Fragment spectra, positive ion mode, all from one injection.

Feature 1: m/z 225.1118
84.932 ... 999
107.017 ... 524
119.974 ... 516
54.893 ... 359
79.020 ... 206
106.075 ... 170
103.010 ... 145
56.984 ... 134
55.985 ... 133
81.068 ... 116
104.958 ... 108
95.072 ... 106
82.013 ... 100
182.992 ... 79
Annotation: The ion is C12H17O4+. A better scan would help confirm this. Much of the strong signal is not assigned to this ion. Observed at 12.6 min.

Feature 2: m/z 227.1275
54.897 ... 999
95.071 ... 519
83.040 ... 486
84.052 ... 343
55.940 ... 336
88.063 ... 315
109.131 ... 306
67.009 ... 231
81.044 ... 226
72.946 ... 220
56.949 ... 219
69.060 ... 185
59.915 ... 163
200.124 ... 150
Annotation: The ion is C12H19O4+. A better scan would help confirm this. Much of the strong signal is not assigned to this ion. Observed at 12.6 min.

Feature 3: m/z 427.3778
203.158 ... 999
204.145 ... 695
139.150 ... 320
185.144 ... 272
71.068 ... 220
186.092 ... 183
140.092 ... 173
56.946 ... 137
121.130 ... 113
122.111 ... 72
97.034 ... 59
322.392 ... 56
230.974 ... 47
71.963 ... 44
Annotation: The ion is C26H51O4+. A better scan would help confirm this. Much of the strong signal is not assigned to this ion. Observed at 12.6 min.

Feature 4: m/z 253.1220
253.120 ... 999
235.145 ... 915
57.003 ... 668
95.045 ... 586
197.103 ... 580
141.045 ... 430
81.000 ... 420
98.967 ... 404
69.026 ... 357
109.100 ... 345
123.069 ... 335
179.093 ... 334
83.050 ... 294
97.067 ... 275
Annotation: Not annotated. Observed at 12.6 min.

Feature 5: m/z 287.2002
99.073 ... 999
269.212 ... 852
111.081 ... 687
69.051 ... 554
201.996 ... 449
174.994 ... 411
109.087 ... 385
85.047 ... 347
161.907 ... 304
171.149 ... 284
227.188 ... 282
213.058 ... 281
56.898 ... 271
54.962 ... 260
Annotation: Unassigned. Observed at 12.6 min.

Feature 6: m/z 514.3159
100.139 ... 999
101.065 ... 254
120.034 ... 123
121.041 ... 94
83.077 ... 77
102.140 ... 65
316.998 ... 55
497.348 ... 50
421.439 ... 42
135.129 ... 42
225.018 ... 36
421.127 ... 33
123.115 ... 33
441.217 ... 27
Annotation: Tentative composition C30H44NO6+. A better scan would help confirm this. Much of the strong signal is not assigned to this ion. Observed at 12.6 min.

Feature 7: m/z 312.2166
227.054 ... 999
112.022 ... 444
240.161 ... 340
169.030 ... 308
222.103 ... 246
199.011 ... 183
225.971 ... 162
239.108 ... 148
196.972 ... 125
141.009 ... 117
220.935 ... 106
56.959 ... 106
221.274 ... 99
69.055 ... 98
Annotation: Tentative composition C17H30NO4+. A better scan would help confirm this. Much of the strong signal is not assigned to this ion. Observed at 12.6 min.

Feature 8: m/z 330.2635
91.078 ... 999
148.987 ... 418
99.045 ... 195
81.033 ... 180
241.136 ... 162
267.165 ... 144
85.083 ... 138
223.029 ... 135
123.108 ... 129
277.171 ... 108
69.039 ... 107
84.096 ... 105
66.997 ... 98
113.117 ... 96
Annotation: Tentative composition C18H36NO4+. Much of the strong signal is not assigned to this ion. Observed at 12.6 min.

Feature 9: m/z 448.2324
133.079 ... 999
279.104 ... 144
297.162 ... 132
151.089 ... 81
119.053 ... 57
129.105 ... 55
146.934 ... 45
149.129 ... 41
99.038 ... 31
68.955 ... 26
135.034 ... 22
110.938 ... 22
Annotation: Tentative composition C24H34NO7+. A better scan would help confirm this. Much of the strong signal is not assigned to this ion. Observed at 12.6 min.

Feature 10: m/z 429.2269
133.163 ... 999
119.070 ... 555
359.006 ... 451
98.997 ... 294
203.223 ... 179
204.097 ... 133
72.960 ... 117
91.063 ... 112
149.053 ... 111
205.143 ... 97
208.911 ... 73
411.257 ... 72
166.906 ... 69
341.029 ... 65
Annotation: Tentative composition C25H33O6+. A better scan would help confirm this. Much of the strong signal is not assigned to this ion. Observed at 12.6 min.

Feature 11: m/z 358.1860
99.068 ... 999
192.096 ... 808
191.130 ... 591 [C12H17NO+•]
100.079 ... 375
270.098 ... 142
161.109 ... 119
238.119 ... 108 [C13H18O4+•]
135.009 ... 97
162.165 ... 96
202.105 ... 94
84.927 ... 94
341.058 ... 89
81.106 ... 78
54.903 ... 77
Annotation: Tentative composition C17H28NO7+. A better scan would help confirm this. Estimated probability 0.89. Observed at 12.6 min.

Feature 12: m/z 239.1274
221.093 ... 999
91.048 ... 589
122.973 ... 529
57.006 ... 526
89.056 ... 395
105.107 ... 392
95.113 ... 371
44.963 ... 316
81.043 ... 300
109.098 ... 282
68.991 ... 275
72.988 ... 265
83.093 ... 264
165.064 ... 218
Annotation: Unassigned. Observed at 12.6 min.

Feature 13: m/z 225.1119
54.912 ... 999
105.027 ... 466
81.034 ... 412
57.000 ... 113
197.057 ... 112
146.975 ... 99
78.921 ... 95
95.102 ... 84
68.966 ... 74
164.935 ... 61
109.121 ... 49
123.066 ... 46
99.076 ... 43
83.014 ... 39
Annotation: The ion is C12H17O4+. A better scan would help confirm this. Observed at 12.6 min.

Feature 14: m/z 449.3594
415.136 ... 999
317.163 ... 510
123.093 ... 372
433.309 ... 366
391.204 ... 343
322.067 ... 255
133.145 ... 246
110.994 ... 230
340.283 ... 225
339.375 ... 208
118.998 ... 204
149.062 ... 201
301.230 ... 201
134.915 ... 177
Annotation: Tentative composition C26H50NaO4+. This ion alone may not settle the call. Much of the strong signal is not assigned to this ion. Observed at 12.6 min.

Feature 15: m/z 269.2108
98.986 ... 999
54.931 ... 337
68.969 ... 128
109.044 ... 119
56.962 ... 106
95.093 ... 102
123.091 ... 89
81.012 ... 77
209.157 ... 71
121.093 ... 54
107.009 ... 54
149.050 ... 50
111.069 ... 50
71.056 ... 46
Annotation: The ion is C16H29O3+. A better scan would help confirm this. Much of the strong signal is not assigned to this ion. Observed at 12.6 min.

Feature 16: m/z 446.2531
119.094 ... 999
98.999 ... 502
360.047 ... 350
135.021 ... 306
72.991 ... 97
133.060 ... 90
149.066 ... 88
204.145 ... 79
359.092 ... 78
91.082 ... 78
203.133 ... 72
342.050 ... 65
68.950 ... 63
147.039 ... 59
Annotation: The ion is C25H36NO6+. A better scan would help confirm this. Observed at 12.6 min.

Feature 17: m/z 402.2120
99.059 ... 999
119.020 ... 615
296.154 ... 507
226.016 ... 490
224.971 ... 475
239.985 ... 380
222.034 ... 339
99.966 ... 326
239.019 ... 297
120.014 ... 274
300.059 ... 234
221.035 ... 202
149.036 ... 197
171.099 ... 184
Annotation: Reads as siloxane background ion. A better scan would help confirm this. Estimated probability 0.93. Observed at 12.6 min.

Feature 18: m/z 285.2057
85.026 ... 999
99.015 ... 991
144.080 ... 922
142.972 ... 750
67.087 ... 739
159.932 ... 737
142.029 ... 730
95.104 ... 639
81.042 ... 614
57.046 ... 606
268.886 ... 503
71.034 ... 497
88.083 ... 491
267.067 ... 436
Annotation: No confident match or formula. Observed at 12.6 min.

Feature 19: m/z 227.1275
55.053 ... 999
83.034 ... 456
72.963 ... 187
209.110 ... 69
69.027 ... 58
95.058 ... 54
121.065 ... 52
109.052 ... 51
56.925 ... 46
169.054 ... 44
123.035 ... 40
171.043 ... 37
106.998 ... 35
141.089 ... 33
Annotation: The ion is C12H19O4+. A better scan would help confirm this. Observed at 12.6 min.

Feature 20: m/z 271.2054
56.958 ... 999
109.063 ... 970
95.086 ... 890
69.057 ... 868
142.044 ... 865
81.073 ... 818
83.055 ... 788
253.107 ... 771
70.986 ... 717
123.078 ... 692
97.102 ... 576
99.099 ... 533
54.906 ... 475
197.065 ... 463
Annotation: Not annotated. Observed at 12.6 min.

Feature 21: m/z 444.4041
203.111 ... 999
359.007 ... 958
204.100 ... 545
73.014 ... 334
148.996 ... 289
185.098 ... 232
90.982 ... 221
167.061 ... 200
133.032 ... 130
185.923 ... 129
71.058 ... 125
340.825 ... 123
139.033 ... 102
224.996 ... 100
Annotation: Tentative composition C26H54NO4+. A better scan would help confirm this. Much of the strong signal is not assigned to this ion. Observed at 12.6 min.

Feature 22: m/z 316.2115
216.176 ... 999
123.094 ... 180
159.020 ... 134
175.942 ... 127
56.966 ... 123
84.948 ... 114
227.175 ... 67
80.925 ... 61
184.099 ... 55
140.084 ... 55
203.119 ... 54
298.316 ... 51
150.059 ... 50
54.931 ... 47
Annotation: Tentative composition C16H30NO5+. A better scan would help confirm this. Observed at 12.6 min.

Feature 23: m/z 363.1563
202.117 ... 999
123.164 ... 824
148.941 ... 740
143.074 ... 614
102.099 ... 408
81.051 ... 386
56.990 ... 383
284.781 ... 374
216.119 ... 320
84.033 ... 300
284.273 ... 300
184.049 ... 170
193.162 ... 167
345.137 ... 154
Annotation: Tentative composition C21H24NaO4+. This ion alone may not settle the call. Much of the strong signal is not assigned to this ion. Observed at 12.6 min.

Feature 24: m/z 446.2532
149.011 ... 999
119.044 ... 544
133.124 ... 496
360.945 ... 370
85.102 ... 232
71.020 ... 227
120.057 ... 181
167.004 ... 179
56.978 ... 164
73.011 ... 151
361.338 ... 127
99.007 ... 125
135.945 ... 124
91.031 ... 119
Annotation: The ion is C25H36NO6+. A better scan would help confirm this. Much of the strong signal is not assigned to this ion. Observed at 12.6 min.

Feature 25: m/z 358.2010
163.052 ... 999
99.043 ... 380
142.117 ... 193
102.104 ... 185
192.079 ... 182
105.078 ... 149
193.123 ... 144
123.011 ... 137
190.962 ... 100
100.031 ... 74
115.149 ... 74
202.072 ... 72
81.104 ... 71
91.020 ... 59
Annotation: Tentative composition C21H28NO4+. Much of the strong signal is not assigned to this ion. Observed at 12.6 min.

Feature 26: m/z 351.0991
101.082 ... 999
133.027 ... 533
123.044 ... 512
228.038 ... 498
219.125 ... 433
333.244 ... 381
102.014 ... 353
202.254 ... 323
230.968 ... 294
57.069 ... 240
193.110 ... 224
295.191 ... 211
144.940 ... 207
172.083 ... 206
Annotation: Not annotated. Observed at 12.6 min.

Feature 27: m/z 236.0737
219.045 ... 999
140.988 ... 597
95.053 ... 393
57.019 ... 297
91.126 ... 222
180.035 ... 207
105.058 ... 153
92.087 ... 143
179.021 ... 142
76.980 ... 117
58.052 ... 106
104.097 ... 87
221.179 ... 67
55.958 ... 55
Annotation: The ion is C12H14NO2S+. A better scan would help confirm this. Observed at 12.6 min.

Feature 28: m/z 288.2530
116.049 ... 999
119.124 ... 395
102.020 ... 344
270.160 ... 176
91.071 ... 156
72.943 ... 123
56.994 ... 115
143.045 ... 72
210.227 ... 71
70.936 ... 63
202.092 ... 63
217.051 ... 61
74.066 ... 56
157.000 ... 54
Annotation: Tentative composition C16H34NO3+. Observed at 12.6 min.

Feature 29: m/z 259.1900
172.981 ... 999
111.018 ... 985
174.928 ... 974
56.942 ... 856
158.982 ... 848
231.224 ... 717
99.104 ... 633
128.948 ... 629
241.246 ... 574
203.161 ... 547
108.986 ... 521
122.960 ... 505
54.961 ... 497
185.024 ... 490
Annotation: Unknown. Observed at 12.6 min.

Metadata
Organism: Homo sapiens
Mass spectrometer: Orbitrap Eclipse
Preparation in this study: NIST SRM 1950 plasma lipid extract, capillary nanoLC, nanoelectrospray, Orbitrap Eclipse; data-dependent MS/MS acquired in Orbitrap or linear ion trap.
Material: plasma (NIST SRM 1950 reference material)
Method: MS/MS in quadrupole linear ion trap
Title: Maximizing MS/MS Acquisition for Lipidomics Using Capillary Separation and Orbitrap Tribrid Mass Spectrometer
